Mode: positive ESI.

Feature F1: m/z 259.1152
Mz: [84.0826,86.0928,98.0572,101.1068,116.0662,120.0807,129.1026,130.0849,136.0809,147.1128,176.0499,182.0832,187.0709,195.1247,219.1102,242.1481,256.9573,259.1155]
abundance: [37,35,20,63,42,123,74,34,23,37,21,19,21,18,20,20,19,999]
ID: By mass alone: 129.1026 C6H13N2O+, 101.1068 C5H13N2+. Retention time: 1.8 min.

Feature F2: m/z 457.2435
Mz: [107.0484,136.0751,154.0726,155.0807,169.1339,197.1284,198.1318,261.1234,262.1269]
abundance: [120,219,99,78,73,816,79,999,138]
ion: ["C7H7O+","C8H10NO+",null,"C7H11N2O2+","C9H17N2O+","C10H17N2O2+",null,"C14H17N2O3+",null]
ID: [M+H]+ of C24H32N4O5; a weak lead is Mabetailiamide, CC(C)C1NC(=O)C2CCCN2C(=O)C(Cc2ccc(O)cc2)NC(=O)C2CCCN2C1=O or something close to it. Estimated probability 0.59. Retention time: 1.4 min.
Ranked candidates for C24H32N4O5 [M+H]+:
  59% Mabetailiamide, CC(C)C1NC(=O)C2CCCN2C(=O)C(Cc2ccc(O)cc2)NC(=O)C2CCCN2C1=O
  41% not listed

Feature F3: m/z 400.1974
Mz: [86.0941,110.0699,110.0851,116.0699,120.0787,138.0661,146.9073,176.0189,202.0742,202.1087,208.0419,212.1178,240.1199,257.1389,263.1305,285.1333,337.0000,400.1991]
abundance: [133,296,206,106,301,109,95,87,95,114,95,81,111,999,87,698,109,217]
ion: [null,"C5H8N3+",null,"C5H10NO2+",null,"C6H8N3O+",null,null,null,"C10H12N5+",null,"C13H14N3+",null,"C14H17N4O+",null,"C15H17N4O2+",null,"C20H26N5O4+ precursor"]
ID: Best ion formula, uncertain: C20H26N5O4+. Estimated probability 0.59. Retention time: 1.9 min.
Ranked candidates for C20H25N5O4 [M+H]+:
  38% NC(Cc1cnc[nH]1)C(=O)NC(Cc1ccccc1)C(=O)N1CCCC1C(=O)O
  4% NC(Cc1ccccc1)C(=O)NC(Cc1cnc[nH]1)C(=O)N1CCCC1C(=O)O
  3% O=C(O)C(Cc1ccccc1)NC(=O)C(Cc1cnc[nH]1)NC(=O)C1CCCN1
  55% not listed

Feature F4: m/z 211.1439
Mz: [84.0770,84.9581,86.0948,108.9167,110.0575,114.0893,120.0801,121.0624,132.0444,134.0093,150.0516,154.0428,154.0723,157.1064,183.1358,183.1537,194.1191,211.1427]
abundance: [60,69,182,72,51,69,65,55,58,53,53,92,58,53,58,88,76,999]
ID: Composition C11H19N2O2+; not identified further. Retention time: 1.7 min.

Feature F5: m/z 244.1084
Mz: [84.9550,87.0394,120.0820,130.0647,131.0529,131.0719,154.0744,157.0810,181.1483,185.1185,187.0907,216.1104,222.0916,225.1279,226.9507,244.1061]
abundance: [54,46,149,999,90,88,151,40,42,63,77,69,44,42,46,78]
ion: [null,null,null,"C9H8N+",null,null,null,null,null,null,null,"C12H14N3O+",null,null,null,"C13H14N3O2+ precursor"]
ID: Best ion formula, uncertain: C13H14N3O2+. Estimated probability 0.63. Retention time: 1.6 min.

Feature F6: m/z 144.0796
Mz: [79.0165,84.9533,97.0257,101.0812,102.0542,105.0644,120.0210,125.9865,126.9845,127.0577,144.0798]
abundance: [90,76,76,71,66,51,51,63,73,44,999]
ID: Best ion formula, uncertain: C10H10N+. A better scan would help confirm this. Retention time: 1.4 min.

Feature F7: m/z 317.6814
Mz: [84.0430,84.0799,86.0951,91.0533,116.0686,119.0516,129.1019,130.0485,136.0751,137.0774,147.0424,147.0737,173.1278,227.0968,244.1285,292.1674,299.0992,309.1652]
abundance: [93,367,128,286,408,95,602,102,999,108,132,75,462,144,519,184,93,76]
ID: By mass alone: 91.0533 C7H7+, 86.0951 C5H12N+, 84.0799 C5H10N+. Retention time: 1.5 min.

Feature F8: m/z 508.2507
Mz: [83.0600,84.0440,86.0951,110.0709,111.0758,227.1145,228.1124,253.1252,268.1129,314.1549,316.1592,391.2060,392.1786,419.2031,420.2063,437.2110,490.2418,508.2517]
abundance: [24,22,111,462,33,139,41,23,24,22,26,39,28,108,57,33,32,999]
ion: ["C4H7N2+","C4H6NO+","C5H12N+","C5H8N3+",null,null,"C13H14N3O+",null,null,"C11H20N7O4+","C12H22N5O5+","C18H27N6O4+",null,"C19H27N6O5+","C19H28N6O5+•","C19H29N6O6+","C22H32N7O6+","C22H34N7O7+ precursor"]
ID: Likely formula C22H33N7O7 ([M+H]+, ion C22H34N7O7+). Estimated probability 0.85. Retention time: 1.9 min.
Ranked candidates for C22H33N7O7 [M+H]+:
  12% CC(C)CC(NC(=O)CNC(=O)C1CCC(=O)N1)C(=O)NC(Cc1cnc[nH]1)C(=O)NC(C)C(=O)O (in silico)
  7% CCC(C)C(NC(=O)CNC(=O)C1CCC(=O)N1)C(=O)NC(Cc1cnc[nH]1)C(=O)NC(C)C(=O)O (in silico)
  81% not listed

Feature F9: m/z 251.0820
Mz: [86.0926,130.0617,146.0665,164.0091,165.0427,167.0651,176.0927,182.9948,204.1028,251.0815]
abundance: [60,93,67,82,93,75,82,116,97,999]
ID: Composition C10H16N2NaO2S+; not identified further. Another ion of the same compound would help confirm this. Retention time: 1.7 min.

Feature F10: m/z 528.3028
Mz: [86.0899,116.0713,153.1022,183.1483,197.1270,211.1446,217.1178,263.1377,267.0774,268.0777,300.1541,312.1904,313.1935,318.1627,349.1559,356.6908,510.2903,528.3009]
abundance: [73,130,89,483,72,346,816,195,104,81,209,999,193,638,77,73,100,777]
ion: [null,null,"C8H13N2O+","C10H19N2O+","C10H17N2O2+","C11H19N2O2+","C9H17N2O4+","C14H19N2O3+",null,"C7H14N3O8+","C13H22N3O5+","C15H26N3O4+",null,null,null,null,"C24H40N5O7+","C24H42N5O8+ precursor"]
ID: Best ion formula, uncertain: C24H42N5O8+. Estimated probability 0.83. Retention time: 1.5 min.
Ranked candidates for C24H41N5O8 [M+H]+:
  11% CC(C)CC(NC(=O)C1CCCN1C(=O)C(N)C(C)O)C(=O)NC(C(=O)N1CCCC1C(=O)O)C(C)O (in silico)
  89% not listed

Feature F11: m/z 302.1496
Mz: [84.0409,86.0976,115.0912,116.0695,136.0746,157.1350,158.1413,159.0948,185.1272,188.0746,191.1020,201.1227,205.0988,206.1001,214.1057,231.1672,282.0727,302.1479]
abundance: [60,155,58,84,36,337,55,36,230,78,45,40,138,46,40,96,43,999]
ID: Best ion formula, uncertain: C16H20N3O3+. A better scan would help confirm this. Retention time: 1.7 min.

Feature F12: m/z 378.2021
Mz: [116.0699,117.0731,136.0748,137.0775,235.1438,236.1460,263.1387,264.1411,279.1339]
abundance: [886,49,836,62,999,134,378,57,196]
ion: ["C5H10NO2+",null,"C8H10NO+",null,"C13H19N2O2+",null,"C14H19N2O3+",null,"C14H19N2O4+"]
ID: Likely Tyr-Val-Pro, CC(C)C(NC(=O)C(N)Cc1ccc(O)cc1)C(=O)N1CCCC1C(=O)O or a close isomer (C19H27N3O5, [M+H]+). Estimated probability 0.70. Retention time: 1.3 min.
Ranked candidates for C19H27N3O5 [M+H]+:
  70% Tyr-Val-Pro, CC(C)C(NC(=O)C(N)Cc1ccc(O)cc1)C(=O)N1CCCC1C(=O)O
  12% Val-Tyr-Pro, CC(C)C(N)C(=O)NC(Cc1ccc(O)cc1)C(=O)N1CCCC1C(=O)O
  18% not listed

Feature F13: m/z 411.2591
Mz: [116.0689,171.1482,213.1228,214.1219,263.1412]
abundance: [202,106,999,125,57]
ion: [null,"C9H19N2O+","C10H17N2O3+","C14H16NO+",null]
ID: Likely CC(C)C(N)C(=O)NC(C(=O)N1CCCC1C(=O)N1CCCC1C(=O)O)C(C)C or a close isomer (C20H34N4O5, [M+H]+). Estimated probability 0.74. Retention time: 1.5 min.
Ranked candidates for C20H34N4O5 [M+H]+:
  74% CC(C)C(N)C(=O)NC(C(=O)N1CCCC1C(=O)N1CCCC1C(=O)O)C(C)C
  26% not listed

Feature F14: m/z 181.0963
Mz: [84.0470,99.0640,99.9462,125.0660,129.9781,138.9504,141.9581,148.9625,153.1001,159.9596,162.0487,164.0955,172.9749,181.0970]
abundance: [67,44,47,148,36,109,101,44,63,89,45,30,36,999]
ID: Composition C9H13N2O2+; not identified further. A better scan would help confirm this. Retention time: 1.8 min.

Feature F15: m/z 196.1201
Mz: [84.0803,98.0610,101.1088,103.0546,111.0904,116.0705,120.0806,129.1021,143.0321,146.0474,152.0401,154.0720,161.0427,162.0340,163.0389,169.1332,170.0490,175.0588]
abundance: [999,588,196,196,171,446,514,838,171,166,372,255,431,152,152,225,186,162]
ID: Neutral losses: C3H6 to 154.0720. Retention time: 1.7 min.

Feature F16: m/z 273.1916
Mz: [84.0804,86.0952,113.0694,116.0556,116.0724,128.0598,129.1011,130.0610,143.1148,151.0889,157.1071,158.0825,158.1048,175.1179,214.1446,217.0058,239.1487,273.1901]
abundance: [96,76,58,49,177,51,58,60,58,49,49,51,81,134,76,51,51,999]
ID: Composition C12H25N4O3+; not identified further. A better scan would help confirm this. Retention time: 1.9 min.

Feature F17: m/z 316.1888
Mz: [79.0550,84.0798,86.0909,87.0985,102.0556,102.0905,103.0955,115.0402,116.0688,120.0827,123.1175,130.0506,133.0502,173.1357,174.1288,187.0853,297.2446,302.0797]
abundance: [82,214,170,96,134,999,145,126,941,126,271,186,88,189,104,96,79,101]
ion: ["C6H7+","C5H10N+",null,null,"C4H8NO2+","C5H12NO+",null,"C8H5N+•","C5H10NO2+",null,null,"C8H6N2+•",null,null,null,"C11H11N2O+",null,null]
ID: Best ion formula, uncertain: C14H26N3O5+. A better scan would help confirm this. Estimated probability 0.72. Retention time: 1.9 min.
Ranked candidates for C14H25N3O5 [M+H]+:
  4% Ser-Ile-Pro, CCC(C)C(NC(=O)C(N)CO)C(=O)N1CCCC1C(=O)O
  4% Ser-Leu-Pro, CC(C)CC(NC(=O)C(N)CO)C(=O)N1CCCC1C(=O)O
  3% Leu-Ser-Pro, CC(C)CC(N)C(=O)NC(CO)C(=O)N1CCCC1C(=O)O
  89% not listed

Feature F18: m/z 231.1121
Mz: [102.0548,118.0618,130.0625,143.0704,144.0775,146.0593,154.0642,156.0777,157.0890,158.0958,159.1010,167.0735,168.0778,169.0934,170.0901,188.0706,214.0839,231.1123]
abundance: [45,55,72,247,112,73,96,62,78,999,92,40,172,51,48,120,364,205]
ion: ["C4H8NO2+",null,null,null,null,"C9H8NO+","C11H8N+",null,null,"C11H12N+",null,null,null,null,null,"C11H10NO2+","C13H12NO2+","C13H15N2O2+ precursor"]
ID: [M+H]+ of C13H14N2O2, probably Tetrahydroharman-3-carboxylic acid, CC1NC(C(=O)O)Cc2c1[nH]c1ccccc21. A better scan would help confirm this. Estimated probability 0.80. Retention time: 1.6 min.
Ranked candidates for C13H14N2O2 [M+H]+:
  80% Tetrahydroharman-3-carboxylic acid, CC1NC(C(=O)O)Cc2c1[nH]c1ccccc21
  20% not listed

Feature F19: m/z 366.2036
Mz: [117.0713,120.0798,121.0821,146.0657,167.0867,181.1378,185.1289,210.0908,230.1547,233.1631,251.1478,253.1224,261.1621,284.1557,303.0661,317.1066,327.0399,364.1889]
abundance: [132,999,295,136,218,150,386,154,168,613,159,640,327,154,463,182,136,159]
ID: Composition C18H28N3O5+; not identified further. A better scan would help confirm this. Retention time: 1.8 min.

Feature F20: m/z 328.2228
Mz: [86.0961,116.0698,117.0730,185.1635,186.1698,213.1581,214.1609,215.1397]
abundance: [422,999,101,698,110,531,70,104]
ion: ["C5H12N+","C5H10NO2+",null,"C10H21N2O+",null,"C11H21N2O2+",null,"C13H17N3+•"]
ID: [M+H]+ of C16H29N3O4; a weak lead is Ile-Val-Pro, CCC(C)C(N)C(=O)NC(C(=O)N1CCCC1C(=O)O)C(C)C or something close to it. Class: Carboxylic acids and derivatives. Estimated probability 0.52. Retention time: 1.6 min.
Ranked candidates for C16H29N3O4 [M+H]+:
  29% Val-Leu-Pro, CC(C)CC(NC(=O)C(N)C(C)C)C(=O)N1CCCC1C(=O)O
  14% Val-Ile-Pro, CCC(C)C(NC(=O)C(N)C(C)C)C(=O)N1CCCC1C(=O)O
  6% Ile-Val-Pro, CCC(C)C(N)C(=O)NC(C(=O)N1CCCC1C(=O)O)C(C)C
  5% Leu-Val-Pro, CC(C)CC(N)C(=O)NC(C(=O)N1CCCC1C(=O)O)C(C)C
  46% not listed

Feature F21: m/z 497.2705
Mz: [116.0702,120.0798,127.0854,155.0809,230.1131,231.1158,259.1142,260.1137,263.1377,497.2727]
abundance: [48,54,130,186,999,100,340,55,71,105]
ion: ["C5H10NO2+",null,"C6H11N2O+","C7H11N2O2+","C9H16N3O4+",null,null,"C12H14N5O2+","C14H19N2O3+","C22H37N6O7+ precursor"]
ID: [M+H]+ of C22H36N6O7; a weak lead is CCC(C)C(NC(=O)C1CCCN1C(=O)CN)C(=O)N1CCCC1C(=O)NC(CC(N)=O)C(=O)O or something close to it. Class: Polypeptides. Estimated probability 0.51. Retention time: 1.9 min.
Ranked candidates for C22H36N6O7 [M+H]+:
  23% CCC(C)C(NC(=O)C1CCCN1C(=O)CN)C(=O)N1CCCC1C(=O)NC(CC(N)=O)C(=O)O
  4% CCC(C)C(NC(=O)CNC(=O)C1CCCN1)C(=O)N1CCCC1C(=O)NC(CC(N)=O)C(=O)O (in silico)
  3% CC(C)CC(NC(=O)C1CCCN1C(=O)CN)C(=O)N1CCCC1C(=O)NC(CC(N)=O)C(=O)O (in silico)
  70% not listed

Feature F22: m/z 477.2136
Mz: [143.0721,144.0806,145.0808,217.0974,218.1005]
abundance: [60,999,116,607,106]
ion: [null,"C10H10N+",null,"C12H13N2O2+",null]
ID: Best ion formula, uncertain: C26H29N4O5+. Estimated probability 0.67. Retention time: 1.3 min.

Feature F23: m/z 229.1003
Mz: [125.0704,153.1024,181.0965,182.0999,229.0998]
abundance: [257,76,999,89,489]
ion: ["C6H9N2O+","C8H13N2O+","C9H13N2O2+",null,"C10H17N2O2S+ precursor"]
ID: [M+H]+ of C10H16N2O2S; a weak lead is cyclo(methionylpropyl), CSCCC1NC(=O)C2CCCN2C1=O or something close to it. Estimated probability 0.60. Retention time: 1.7 min.
Ranked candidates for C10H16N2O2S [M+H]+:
  60% cyclo(methionylpropyl), CSCCC1NC(=O)C2CCCN2C1=O
  40% not listed

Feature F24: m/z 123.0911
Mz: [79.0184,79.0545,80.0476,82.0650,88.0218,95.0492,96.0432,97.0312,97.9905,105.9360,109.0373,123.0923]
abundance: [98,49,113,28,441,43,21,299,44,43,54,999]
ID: Best ion formula, uncertain: C7H11N2+. A better scan would help confirm this. Retention time: 1.6 min.

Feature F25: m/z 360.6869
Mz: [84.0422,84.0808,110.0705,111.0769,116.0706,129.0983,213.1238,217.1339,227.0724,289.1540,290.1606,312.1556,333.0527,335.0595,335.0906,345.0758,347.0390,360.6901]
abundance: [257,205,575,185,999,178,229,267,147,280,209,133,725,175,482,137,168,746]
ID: By mass alone: 116.0706 C5H10NO2+, 84.0808 C5H10N+. Retention time: 1.4 min.

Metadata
Source given for the study: Homo sapiens
MS platform: maXis
Run details: medium: tryptic soy broth; strain: Porphyromonas sp. W7784; method: C18 reverse phase, positive ESI, maXis Impact HD; setting: anaerobic; material: culture supernatant; extract: SPE, 100% methanol elution
Dataset: HMP cultures full set
Tags: bacteria, cultures, gut
